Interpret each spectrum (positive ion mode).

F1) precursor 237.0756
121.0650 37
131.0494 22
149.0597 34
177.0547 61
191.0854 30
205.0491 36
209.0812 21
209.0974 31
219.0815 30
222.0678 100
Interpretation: Ion formula probably C12H13O5+. CE 27.5.
Peaks:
  121.0650 C8H9O+ (C4H4O4 lost)
  131.0494 C9H7O+ (C3H6O4 lost)
  149.0597 C9H9O2+ (C3H4O3 lost)
  177.0547 C10H9O3+ (C2H4O2 lost)
  205.0491 C11H9O4+ (CH4O lost)
  209.0812 C11H13O4+ (CO lost)

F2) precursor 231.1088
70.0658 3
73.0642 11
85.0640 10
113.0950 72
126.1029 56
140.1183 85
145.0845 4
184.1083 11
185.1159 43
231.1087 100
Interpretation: Formula candidates: C8H15N4O4+ 0.71. The first would be C8H14N4O4 as [M+H]+. Assuming C8H15N4O4+: fragment formulas: 140.1183 C7H14N3+, 126.1029 C6H12N3+, 85.0640 C5H9O+, 73.0642 C4H9O+. CE 27.5.

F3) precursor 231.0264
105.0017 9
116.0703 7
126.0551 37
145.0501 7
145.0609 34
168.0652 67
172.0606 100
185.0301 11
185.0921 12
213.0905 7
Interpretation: Small ions: 126.0551 C6H8NO2+. CE 27.5.

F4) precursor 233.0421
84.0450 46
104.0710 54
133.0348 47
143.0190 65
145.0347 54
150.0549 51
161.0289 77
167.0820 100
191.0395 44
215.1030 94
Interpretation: Small ions: 104.0710 C4H10NO2+, 84.0450 C4H6NO+. Often a marker: 84.0450 (glutamate or glutamine fragment); isomers are possible. CE 27.5.

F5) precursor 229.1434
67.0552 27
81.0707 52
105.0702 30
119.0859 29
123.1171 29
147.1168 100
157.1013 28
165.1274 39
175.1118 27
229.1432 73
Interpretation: Likely the lipid FA 12:2;O2 (C12H20O4, [M+H]+). CE 27.5.
Peaks:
  67.0552 C5H7+ (C7H14O4 lost)
  81.0707 C6H9+ (C6H12O4 lost)
  105.0702 C8H9+ (C4H12O4 lost)
  119.0859 C9H11+ (C3H10O4 lost)
  123.1171 C9H15+ (C3H6O4 lost)
  147.1168 C11H15+ (CH6O4 lost)
  157.1013 C12H13+ (H8O4 lost)
  165.1274 C11H17O+ (CH2O2 + H2O lost)
  175.1118 C12H15O+ (3 H2O lost)
  229.1432 precursor

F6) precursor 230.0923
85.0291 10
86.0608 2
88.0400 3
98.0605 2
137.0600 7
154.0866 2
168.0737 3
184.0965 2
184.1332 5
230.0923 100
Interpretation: Ion formula probably C12H12N3O2+. CE 27.5.
Peaks:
  85.0291 C4H5O2+ (C8H7N3 lost)
  86.0608 C4H8NO+ (C8H4N2O lost)
  88.0400 C3H6NO2+ (C9H6N2 lost)
  98.0605 C5H8NO+ (C7H4N2O lost)
  137.0600 C8H9O2+ (C4H3N3 lost)
  230.0923 precursor

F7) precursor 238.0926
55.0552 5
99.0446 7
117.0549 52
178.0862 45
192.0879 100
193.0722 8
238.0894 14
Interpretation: Neutral losses: CH2O2 to 192.0879. Small ions: 117.0549 C5H9O3+, 99.0446 C5H7O2+. CE 27.5.

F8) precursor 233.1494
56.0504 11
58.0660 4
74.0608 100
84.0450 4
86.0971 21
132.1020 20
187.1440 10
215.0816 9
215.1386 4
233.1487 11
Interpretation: Ion C10H21N2O4+, likely [M+H]+ of C10H20N2O4; structure open. Class: Carboxylic acids and derivatives. CE 27.5.
Ranked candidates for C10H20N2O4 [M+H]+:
  30% Threonylleucine, CC(C)CC(NC(=O)C(N)C(C)O)C(=O)O
  10% Thr-Ile, CCC(C)C(NC(=O)C(N)C(C)O)C(=O)O
  60% not listed
Peaks:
  56.0504 C3H6N+ (C7H15NO4 lost)
  74.0608 C3H8NO+ (C7H13NO3 lost)
  84.0450 C4H6NO+ (C6H15NO3 lost)
  86.0971 C5H12N+ (C5H9NO4 lost)
  132.1020 C6H14NO2+ (C4H7NO2 lost)
  187.1440 C9H19N2O2+ (CH2O2 lost)
  233.1487 precursor

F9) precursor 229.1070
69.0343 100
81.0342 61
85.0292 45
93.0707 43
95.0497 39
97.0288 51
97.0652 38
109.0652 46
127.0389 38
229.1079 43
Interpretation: Neutral losses: C5H8O4 to 97.0652. Small ions: 127.0389 C6H7O3+, 109.0652 C7H9O+, 97.0652 C6H9O+, 97.0288 C5H5O2+, 95.0497 C6H7O+, 81.0342 C5H5O+. CE 27.5.

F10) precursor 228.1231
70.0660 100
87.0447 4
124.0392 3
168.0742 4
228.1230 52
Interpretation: Ion C11H18NO4+, likely [M+H]+ of C11H17NO4; structure open. CE 27.5.
Peaks:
  70.0660 C4H8N+ (C7H10O4 lost)
  228.1230 precursor

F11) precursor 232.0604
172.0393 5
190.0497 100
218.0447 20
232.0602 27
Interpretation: Ion C12H10NO4+, likely [M+H]+ of C12H9NO4; structure open. CE 27.5.
Peaks:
  172.0393 C10H6NO2+ (C2H4O2 lost)
  190.0497 C10H8NO3+ (C2H2O lost)
  218.0447 C11H8NO4+ (CH2 lost)
  232.0602 precursor

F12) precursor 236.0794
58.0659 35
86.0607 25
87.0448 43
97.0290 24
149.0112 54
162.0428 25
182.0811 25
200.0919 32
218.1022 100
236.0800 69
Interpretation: Small ions: 97.0290 C5H5O2+, 87.0448 C4H7O2+, 86.0607 C4H8NO+. CE 27.5.

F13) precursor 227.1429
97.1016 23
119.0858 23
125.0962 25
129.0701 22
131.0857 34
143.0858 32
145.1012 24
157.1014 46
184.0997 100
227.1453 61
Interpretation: Small ions: 157.1014 C12H13+, 145.1012 C11H13+, 143.0858 C11H11+, 131.0857 C10H11+, 129.0701 C10H9+, 119.0858 C9H11+, 97.1016 C7H13+. CE 27.5.

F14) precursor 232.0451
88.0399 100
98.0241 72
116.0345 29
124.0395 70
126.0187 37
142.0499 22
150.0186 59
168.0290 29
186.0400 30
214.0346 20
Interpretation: Tentatively 2-[(3-carboxy-2-hydroxypropanoyl)amino]butanedioic acid, O=C(O)CC(O)C(=O)NC(CC(=O)O)C(=O)O or a related isomer (C8H11NO8, [M+H-H2O]+). Class: Carboxylic acids and derivatives. CE 27.5.
Ranked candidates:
  35% 2-[(3-carboxy-2-hydroxypropanoyl)amino]butanedioic acid, O=C(O)CC(O)C(=O)NC(CC(=O)O)C(=O)O as [M+H-H2O]+
  4% 2-(3-hydroxy-2,5-dioxopyrrolidin-1-yl)butanedioic acid, O=C(O)CC(C(=O)O)N1C(=O)CC(O)C1=O as [M+H]+
  61% not listed
Peaks:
  88.0399 C3H6NO2+ (C5H4O5 lost)
  98.0241 C4H4NO2+ (C4H6O5 lost)
  116.0345 C4H6NO3+ (C4H4O4 lost)
  124.0395 C6H6NO2+ (C2H4O5 lost)
  126.0187 C5H4NO3+ (C3H6O4 lost)
  142.0499 C6H8NO3+ (C2H2O4 lost)
  150.0186 C7H4NO3+ (CH6O4 lost)
  168.0290 C7H6NO4+ (CH2O2 + H2O lost)
  186.0400 C7H8NO5+ (CH2O2 lost)
  214.0346 C8H8NO6+ (H2O lost)

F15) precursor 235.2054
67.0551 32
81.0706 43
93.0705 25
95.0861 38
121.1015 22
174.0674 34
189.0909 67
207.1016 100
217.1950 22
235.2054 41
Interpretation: The ion is C16H27O+. CE 27.5.
Peaks:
  67.0551 C5H7+ (C11H20O lost)
  81.0706 C6H9+ (C10H18O lost)
  93.0705 C7H9+ (C9H18O lost)
  95.0861 C7H11+ (C9H16O lost)
  121.1015 C9H13+ (C7H14O lost)
  217.1950 C16H25+ (H2O lost)
  235.2054 precursor

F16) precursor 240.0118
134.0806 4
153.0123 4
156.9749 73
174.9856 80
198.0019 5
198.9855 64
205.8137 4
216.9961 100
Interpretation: Reads as inorganic or metal-containing ion. CE 27.5.

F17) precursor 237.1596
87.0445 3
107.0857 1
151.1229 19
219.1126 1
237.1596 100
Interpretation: Ion formula probably C13H21N2O2+. CE 27.5.
Peaks:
  87.0445 C4H7O2+ (C9H14N2 lost)
  107.0857 C8H11+ (C5H10N2O2 lost)
  151.1229 C9H15N2+ (C4H6O2 lost)
  237.1596 precursor

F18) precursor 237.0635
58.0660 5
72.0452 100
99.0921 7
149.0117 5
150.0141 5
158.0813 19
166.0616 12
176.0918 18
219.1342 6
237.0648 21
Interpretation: Small ions: 158.0813 C7H12NO3+, 99.0921 C5H11N2+. CE 27.5.

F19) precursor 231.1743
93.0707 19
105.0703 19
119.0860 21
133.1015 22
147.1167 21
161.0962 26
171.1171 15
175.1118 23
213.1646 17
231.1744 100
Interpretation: Ion formula probably C16H23O+. The call may need more than this one scan. CE 27.5.
Peaks:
  93.0707 C7H9+ (C9H14O lost)
  105.0703 C8H9+ (C8H14O lost)
  119.0860 C9H11+ (C7H12O lost)
  133.1015 C10H13+ (C6H10O lost)
  147.1167 C11H15+ (C5H8O lost)
  161.0962 C11H13O+ (C5H10 lost)
  171.1171 C13H15+ (C3H8O lost)
  175.1118 C12H15O+ (C4H8 lost)
  213.1646 C16H21+ (H2O lost)
  231.1744 precursor

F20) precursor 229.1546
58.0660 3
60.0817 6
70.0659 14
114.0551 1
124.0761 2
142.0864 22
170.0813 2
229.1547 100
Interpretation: Likely Tmap, CC(C(=O)N1CCCC1C(=O)[O-])[N+](C)(C)C (C11H21N2O3, [M]+). Class: Carboxylic acids and derivatives. CE 27.5.
Ranked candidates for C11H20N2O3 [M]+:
  71% Tmap, CC(C(=O)N1CCCC1C(=O)[O-])[N+](C)(C)C
  29% not listed
Peaks:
  58.0660 C3H8N+ (C8H13NO3 lost)
  60.0817 C3H10N+ protonated trimethylamine
  70.0659 C4H8N+ pyrrolinium (proline/pyrrolidine immonium)
  114.0551 C5H8NO2+ (C6H13NO lost)
  124.0761 C7H10NO+ (C4H11NO2 lost)
  142.0864 C7H12NO2+ (C4H9NO lost)
  170.0813 C8H12NO3+ (C3H9N lost)
  229.1547 precursor

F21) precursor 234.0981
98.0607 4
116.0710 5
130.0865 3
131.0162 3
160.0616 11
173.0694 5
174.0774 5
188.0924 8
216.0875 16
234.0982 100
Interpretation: Ion formula probably C10H12N5O2+. CE 27.5.
Peaks:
  98.0607 C5H8NO+ (C5H4N4O lost)
  160.0616 C7H6N5+ (C3H6O2 lost)
  173.0694 C8H7N5+•
  174.0774 C8H8N5+ (C2H4O2 lost)
  188.0924 C9H10N5+ (CH2O2 lost)
  216.0875 C10H10N5O+ (H2O lost)
  234.0982 precursor

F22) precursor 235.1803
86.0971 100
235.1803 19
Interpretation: Ion C14H23N2O+, likely [M+H]+ of C14H22N2O; structure open. CE 27.5.
Peaks:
  86.0971 C5H12N+ (C9H11NO lost)
  235.1803 precursor

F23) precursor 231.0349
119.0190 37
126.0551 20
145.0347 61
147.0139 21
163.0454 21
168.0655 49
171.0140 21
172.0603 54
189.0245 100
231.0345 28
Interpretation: Neutral losses: C2H2O to 189.0245, C2H4O2 to 171.0140, C3H2O3 to 145.0347. CE 27.5.

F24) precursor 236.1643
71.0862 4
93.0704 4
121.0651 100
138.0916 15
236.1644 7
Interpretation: Tentatively N-hexanoyltyramine, CCCCCC(=O)NCCc1ccc(O)cc1 (C14H21NO2, [M+H]+). Class: Phenols. CE 27.5.
Ranked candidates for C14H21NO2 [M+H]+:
  50% N-hexanoyltyramine, CCCCCC(=O)NCCc1ccc(O)cc1
  50% not listed
Peaks:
  121.0651 C8H9O+ (C6H13NO lost)
  138.0916 C8H12NO+ (C6H10O lost)
  236.1644 precursor

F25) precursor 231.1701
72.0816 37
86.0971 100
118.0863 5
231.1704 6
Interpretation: Tentatively H-Ile-Val-OH, CCC(C)C(N)C(=O)NC(C(=O)O)C(C)C or a related isomer (C11H22N2O3, [M+H]+). Class: Carboxylic acids and derivatives. CE 27.5.
Ranked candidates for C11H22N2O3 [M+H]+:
  52% H-Ile-Val-OH, CCC(C)C(N)C(=O)NC(C(=O)O)C(C)C
  6% Leucylvaline, CC(C)CC(N)C(=O)NC(C(=O)O)C(C)C
  42% not listed
Peaks:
  72.0816 C4H10N+ (C7H13NO3 lost)
  86.0971 C5H12N+ (C6H11NO3 lost)
  118.0863 C5H12NO2+ (C6H11NO lost)
  231.1704 precursor

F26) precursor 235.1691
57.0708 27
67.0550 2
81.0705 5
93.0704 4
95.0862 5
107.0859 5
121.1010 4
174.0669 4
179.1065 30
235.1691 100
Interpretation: Likely 3,5-Ditert-butyl-4-hydroxybenzaldehyde, CC(C)(C)c1cc(C=O)cc(C(C)(C)C)c1O (C15H22O2, [M+H]+). CE 27.5.
Ranked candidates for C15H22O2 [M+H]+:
  83% 3,5-Ditert-butyl-4-hydroxybenzaldehyde, CC(C)(C)c1cc(C=O)cc(C(C)(C)C)c1O
  6% 3,5-Di-tert-butylsalicylaldehyde, CC(C)(C)c1cc(C=O)c(O)c(C(C)(C)C)c1
  11% not listed
Peaks:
  57.0708 C4H9+ (*C(C)(C)C)
  67.0550 C5H7+ (C10H16O2 lost)
  81.0705 C6H9+ (C9H14O2 lost)
  93.0704 C7H9+ (C8H14O2 lost)
  95.0862 C7H11+ (C8H12O2 lost)
  107.0859 C8H11+ (C7H12O2 lost)
  121.1010 C9H13+ (C6H10O2 lost)
  179.1065 C11H15O2+ (*c1cc(C=O)cc(C(C)(C)C)c1O)
  235.1691 precursor

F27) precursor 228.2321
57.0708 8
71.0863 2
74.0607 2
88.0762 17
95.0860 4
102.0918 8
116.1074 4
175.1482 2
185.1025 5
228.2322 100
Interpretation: [M+H]+ of C14H29NO; probably Tetradecanamide, CCCCCCCCCCCCCC(N)=O or a near isomer. Class: Fatty Acyls. CE 27.5.
Ranked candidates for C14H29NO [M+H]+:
  90% Tetradecanamide, CCCCCCCCCCCCCC(N)=O
  10% not listed
Peaks:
  57.0708 C4H9+ (C10H21NO lost)
  71.0863 C5H11+ (C9H19NO lost)
  74.0607 C3H8NO+ (C11H22 lost)
  88.0762 C4H10NO+ (C10H20 lost)
  95.0860 C7H11+ (C7H19NO lost)
  102.0918 C5H12NO+ (C9H18 lost)
  116.1074 C6H14NO+ (C8H16 lost)
  228.2322 precursor

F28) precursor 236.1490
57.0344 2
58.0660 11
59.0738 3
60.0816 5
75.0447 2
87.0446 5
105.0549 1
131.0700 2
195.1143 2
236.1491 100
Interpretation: Ion formula probably C10H22NO5+. The call may need more than this one scan. CE 27.5.
Ranked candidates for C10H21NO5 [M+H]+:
  53% C[N+](C)(C)C(CCOCC(O)CO)C(=O)[O-]
  47% not listed
Peaks:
  57.0344 C3H5O+ (C7H17NO4 lost)
  58.0660 C3H8N+ (C7H14O5 lost)
  60.0816 C3H10N+ (C7H12O5 lost)
  75.0447 C3H7O2+ (C7H15NO3 lost)
  87.0446 C4H7O2+ (C6H15NO3 lost)
  105.0549 C4H9O3+ (C6H13NO2 lost)
  131.0700 C6H11O3+ (C4H11NO2 lost)
  236.1491 precursor

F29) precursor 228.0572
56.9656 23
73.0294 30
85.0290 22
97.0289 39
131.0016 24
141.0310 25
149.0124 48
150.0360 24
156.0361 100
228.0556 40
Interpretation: No annotation. CE 27.5.

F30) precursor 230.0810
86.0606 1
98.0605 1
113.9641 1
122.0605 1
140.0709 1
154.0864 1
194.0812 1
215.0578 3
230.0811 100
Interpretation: Likely gamma-Fagarine, COc1c2ccoc2nc2c(OC)cccc12 (C13H11NO3, [M+H]+). Class: Quinolines and derivatives. CE 27.5.
Ranked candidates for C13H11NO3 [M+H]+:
  78% gamma-Fagarine, COc1c2ccoc2nc2c(OC)cccc12
  4% 7-methoxy-9-methylfuro[2,3-b]quinolin-4-one, COc1ccc2c(=O)c3ccoc3n(C)c2c1
  3% Pteleine, COc1ccc2nc3occc3c(OC)c2c1
  15% not listed
Peaks:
  98.0605 C5H8NO+ (C8H4O2 lost)
  122.0605 C7H8NO+ (C6H4O2 lost)
  215.0578 C12H9NO3+•
  230.0811 precursor

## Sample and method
Species named by the depositors: Coptis chinensis
Instrument: Q Exactive
Study: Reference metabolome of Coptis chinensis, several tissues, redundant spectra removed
